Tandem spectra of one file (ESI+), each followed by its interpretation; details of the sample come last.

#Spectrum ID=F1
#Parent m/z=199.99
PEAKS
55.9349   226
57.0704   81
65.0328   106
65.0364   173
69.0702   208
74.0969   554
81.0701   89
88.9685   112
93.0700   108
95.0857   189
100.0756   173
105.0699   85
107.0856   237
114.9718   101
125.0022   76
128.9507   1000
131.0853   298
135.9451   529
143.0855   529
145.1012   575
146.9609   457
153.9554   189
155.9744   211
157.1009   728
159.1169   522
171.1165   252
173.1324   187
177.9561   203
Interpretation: Likely iron adduct ion: FeC4H13O3Cl+. A better scan would help confirm this. Retention time: 3.5 min.

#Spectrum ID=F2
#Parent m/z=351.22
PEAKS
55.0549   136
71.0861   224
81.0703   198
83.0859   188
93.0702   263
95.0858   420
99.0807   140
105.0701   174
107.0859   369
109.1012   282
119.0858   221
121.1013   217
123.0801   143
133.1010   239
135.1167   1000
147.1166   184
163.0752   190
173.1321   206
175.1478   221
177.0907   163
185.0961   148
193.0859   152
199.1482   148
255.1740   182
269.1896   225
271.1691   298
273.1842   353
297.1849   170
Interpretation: Low-mass fragments fit 173.1321 C13H17+, 119.0858 C9H11+, 109.1012 C8H13+, 107.0859 C8H11+, 105.0701 C8H9+, 99.0807 C6H11O+, 95.0858 C7H11+, 93.0702 C7H9+, 83.0859 C6H11+, 81.0703 C6H9+, 71.0861 C5H11+, 55.0549 C4H7+. No formula scored well. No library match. Retention time: 3.6 min.

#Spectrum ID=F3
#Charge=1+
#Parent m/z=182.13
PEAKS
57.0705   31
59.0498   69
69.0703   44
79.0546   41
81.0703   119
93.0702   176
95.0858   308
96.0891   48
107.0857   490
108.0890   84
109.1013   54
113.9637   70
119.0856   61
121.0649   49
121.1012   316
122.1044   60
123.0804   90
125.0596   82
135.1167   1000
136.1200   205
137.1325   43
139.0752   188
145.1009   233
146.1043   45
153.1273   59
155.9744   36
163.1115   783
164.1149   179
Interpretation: Low-mass fragments fit 109.1013 C8H13+, 107.0857 C8H11+, 95.0858 C7H11+, 93.0702 C7H9+, 81.0703 C6H9+, 59.0498 C3H7O+. No formula scored well. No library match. Retention time: 3.7 min.

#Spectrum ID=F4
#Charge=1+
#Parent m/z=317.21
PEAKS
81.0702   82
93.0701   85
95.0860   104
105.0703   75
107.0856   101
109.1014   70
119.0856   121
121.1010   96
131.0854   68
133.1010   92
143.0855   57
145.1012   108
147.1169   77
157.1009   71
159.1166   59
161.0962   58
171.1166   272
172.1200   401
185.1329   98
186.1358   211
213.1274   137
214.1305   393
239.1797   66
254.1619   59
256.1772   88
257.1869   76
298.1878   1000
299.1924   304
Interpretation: Low-mass fragments fit 171.1166 C13H15+, 157.1009 C12H13+, 143.0855 C11H11+, 131.0854 C10H11+, 119.0856 C9H11+, 109.1014 C8H13+, 107.0856 C8H11+, 105.0703 C8H9+, 95.0860 C7H11+, 93.0701 C7H9+, 81.0702 C6H9+. No formula scored well. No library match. Retention time: 3.6 min.

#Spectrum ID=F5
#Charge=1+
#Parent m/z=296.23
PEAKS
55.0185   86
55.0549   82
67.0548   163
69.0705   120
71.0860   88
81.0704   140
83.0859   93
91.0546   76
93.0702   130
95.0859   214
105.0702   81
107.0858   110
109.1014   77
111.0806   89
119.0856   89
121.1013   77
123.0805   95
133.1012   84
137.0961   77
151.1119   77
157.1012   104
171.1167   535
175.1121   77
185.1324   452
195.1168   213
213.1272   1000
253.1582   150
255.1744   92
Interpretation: Best ion formula, uncertain: C18H31O3+. What was isolated is the M+1 isotope of that ion. Retention time: 3.6 min.

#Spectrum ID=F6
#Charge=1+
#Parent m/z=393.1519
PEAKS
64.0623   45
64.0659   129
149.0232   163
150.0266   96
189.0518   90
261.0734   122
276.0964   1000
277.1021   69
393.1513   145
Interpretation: No formula scored well. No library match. Retention time: 3.5 min.

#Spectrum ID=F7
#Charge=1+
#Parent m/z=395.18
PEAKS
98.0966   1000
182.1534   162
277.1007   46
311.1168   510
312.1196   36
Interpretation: Low-mass fragments fit 98.0966 C6H12N+. No formula scored well. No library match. Retention time: 3.5 min.

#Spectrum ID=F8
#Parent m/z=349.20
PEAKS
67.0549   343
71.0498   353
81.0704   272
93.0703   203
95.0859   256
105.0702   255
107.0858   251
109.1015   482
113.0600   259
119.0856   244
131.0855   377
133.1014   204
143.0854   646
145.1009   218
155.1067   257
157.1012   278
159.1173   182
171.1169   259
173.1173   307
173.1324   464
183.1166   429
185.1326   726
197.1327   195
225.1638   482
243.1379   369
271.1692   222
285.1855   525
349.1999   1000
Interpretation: Low-mass fragments fit 173.1324 C13H17+, 171.1169 C13H15+, 157.1012 C12H13+, 143.0854 C11H11+, 131.0855 C10H11+, 119.0856 C9H11+, 113.0600 C6H9O2+, 109.1015 C8H13+, 107.0858 C8H11+, 105.0702 C8H9+, 95.0859 C7H11+, 93.0703 C7H9+, 81.0704 C6H9+, 71.0498 C4H7O+, 67.0549 C5H7+. No formula scored well. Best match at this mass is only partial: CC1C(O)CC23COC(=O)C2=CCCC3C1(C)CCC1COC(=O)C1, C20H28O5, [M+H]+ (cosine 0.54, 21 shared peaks). Retention time: 3.6 min.

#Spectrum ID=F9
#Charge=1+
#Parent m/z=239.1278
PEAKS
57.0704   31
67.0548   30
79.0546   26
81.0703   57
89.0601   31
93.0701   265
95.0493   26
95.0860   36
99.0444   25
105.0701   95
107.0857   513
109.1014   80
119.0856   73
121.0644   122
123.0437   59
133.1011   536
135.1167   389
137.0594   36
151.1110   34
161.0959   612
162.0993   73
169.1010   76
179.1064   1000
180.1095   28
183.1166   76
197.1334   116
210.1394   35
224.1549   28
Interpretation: Low-mass fragments fit 119.0856 C9H11+, 109.1014 C8H13+, 107.0857 C8H11+, 105.0701 C8H9+, 93.0701 C7H9+, 81.0703 C6H9+. No formula scored well. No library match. Retention time: 3.4 min.

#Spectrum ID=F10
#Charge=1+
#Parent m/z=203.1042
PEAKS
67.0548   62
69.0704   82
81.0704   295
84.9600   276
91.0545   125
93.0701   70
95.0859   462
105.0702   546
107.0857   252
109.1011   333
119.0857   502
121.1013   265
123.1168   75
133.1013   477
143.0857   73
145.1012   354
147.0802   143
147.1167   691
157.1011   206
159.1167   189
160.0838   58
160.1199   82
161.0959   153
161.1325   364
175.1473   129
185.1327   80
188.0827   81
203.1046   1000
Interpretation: Low-mass fragments fit 119.0857 C9H11+, 109.1011 C8H13+, 107.0857 C8H11+, 105.0702 C8H9+, 95.0859 C7H11+, 93.0701 C7H9+, 91.0545 C7H7+, 81.0704 C6H9+, 69.0704 C5H9+, 67.0548 C5H7+. Commonly read as 91.0545 (benzyl or tropylium), though other structures fit. No formula scored well. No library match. Retention time: 3.7 min.

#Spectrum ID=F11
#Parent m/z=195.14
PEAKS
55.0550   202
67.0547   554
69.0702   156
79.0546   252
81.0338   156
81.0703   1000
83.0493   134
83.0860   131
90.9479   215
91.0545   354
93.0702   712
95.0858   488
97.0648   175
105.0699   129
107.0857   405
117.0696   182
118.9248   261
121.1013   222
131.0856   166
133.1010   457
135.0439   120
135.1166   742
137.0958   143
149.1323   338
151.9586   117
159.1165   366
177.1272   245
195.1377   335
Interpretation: Low-mass fragments fit 107.0857 C8H11+, 95.0858 C7H11+, 93.0702 C7H9+, 91.0545 C7H7+, 83.0860 C6H11+, 83.0493 C5H7O+, 81.0703 C6H9+, 81.0338 C5H5O+, 79.0546 C6H7+, 69.0702 C5H9+, 67.0547 C5H7+, 55.0550 C4H7+. Commonly read as 91.0545 (benzyl or tropylium), though other structures fit. No formula scored well. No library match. Retention time: 3.6 min.

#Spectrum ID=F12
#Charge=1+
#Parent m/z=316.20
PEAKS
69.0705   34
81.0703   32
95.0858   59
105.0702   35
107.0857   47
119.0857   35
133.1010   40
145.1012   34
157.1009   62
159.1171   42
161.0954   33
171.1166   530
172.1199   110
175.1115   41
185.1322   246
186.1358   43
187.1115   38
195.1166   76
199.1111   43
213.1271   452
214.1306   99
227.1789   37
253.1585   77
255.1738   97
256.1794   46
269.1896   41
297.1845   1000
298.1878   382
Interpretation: Best ion formula, uncertain: C20H27O3+. What was isolated is the M+1 isotope of that ion. Retention time: 3.6 min.

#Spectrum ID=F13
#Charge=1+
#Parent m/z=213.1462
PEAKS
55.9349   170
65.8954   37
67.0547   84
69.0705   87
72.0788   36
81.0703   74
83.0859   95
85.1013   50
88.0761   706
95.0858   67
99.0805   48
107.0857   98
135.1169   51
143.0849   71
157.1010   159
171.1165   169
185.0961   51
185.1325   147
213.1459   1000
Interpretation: Low-mass fragments fit 85.1013 C6H13+. No formula scored well. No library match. Retention time: 3.4 min.

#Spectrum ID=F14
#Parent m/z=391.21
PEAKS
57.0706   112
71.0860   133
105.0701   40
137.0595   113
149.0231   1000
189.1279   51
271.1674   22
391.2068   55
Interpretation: Low-mass fragments fit 71.0860 C5H11+, 57.0706 C4H9+. No formula scored well. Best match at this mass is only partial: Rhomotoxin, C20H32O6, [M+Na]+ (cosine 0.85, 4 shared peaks). Retention time: 3.3 min.

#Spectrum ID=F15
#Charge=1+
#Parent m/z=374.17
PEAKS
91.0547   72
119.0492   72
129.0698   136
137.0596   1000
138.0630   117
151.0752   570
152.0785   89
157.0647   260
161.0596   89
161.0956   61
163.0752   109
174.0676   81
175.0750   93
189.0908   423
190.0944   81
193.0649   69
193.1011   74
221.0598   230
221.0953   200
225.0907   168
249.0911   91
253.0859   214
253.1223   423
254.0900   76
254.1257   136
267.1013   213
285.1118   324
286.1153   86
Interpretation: Low-mass fragments fit 129.0698 C10H9+, 91.0547 C7H7+. No formula scored well. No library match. Retention time: 3.6 min.

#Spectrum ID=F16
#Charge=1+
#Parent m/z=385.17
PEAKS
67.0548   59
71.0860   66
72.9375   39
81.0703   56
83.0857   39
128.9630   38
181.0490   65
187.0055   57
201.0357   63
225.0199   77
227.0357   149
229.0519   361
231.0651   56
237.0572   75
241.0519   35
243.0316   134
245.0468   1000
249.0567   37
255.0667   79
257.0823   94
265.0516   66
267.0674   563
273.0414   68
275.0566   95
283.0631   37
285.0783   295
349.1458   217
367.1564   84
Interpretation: Low-mass fragments fit 81.0703 C6H9+, 71.0860 C5H11+, 67.0548 C5H7+. No formula scored well. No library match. Retention time: 3.6 min.

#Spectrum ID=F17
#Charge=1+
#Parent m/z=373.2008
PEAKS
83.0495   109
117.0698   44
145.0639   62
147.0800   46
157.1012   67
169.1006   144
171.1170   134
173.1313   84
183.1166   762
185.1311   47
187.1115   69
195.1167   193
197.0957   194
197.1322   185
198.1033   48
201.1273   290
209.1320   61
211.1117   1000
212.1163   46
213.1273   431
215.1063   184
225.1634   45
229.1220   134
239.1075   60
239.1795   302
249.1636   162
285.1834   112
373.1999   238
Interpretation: Low-mass fragments fit 171.1170 C13H15+, 169.1006 C13H13+, 157.1012 C12H13+, 83.0495 C5H7O+. No formula scored well. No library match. Retention time: 3.5 min.

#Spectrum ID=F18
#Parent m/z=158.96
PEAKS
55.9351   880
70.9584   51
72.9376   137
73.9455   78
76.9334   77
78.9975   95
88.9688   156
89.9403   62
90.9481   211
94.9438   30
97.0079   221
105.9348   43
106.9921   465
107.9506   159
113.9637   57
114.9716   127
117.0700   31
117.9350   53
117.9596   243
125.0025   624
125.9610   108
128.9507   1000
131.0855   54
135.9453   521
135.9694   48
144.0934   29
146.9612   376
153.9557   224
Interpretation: Reads as inorganic or metal-containing ion. Retention time: 3.5 min.

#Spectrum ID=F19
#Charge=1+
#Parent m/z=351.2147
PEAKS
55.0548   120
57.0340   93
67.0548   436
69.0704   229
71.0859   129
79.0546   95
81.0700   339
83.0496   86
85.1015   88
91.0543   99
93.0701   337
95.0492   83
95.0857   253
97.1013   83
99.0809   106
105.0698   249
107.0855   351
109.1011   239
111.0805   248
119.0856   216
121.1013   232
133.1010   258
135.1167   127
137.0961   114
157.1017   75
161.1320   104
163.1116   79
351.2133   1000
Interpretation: Low-mass fragments fit 161.1320 C12H17+, 157.1017 C12H13+, 119.0856 C9H11+, 109.1011 C8H13+, 107.0855 C8H11+, 105.0698 C8H9+, 99.0809 C6H11O+, 97.1013 C7H13+, 95.0857 C7H11+, 93.0701 C7H9+, 91.0543 C7H7+, 85.1015 C6H13+, 83.0496 C5H7O+, 81.0700 C6H9+, 79.0546 C6H7+, 71.0859 C5H11+, 69.0704 C5H9+, 67.0548 C5H7+, 57.0340 C3H5O+, 55.0548 C4H7+. Commonly read as 91.0543 (benzyl or tropylium), though other structures fit. No formula scored well. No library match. Retention time: 3.4 min.

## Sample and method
Source: Euphorbiaceae
Acquired on: Q-Exactive Plus
Preparation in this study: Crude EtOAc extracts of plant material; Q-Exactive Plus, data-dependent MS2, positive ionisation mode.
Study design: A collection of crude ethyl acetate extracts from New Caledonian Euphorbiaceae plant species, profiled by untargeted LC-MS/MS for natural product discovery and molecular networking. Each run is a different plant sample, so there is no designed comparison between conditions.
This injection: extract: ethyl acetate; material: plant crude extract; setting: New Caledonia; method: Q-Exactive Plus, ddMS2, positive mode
Project: New Caledonian Euphorbiaceae part1
Accession: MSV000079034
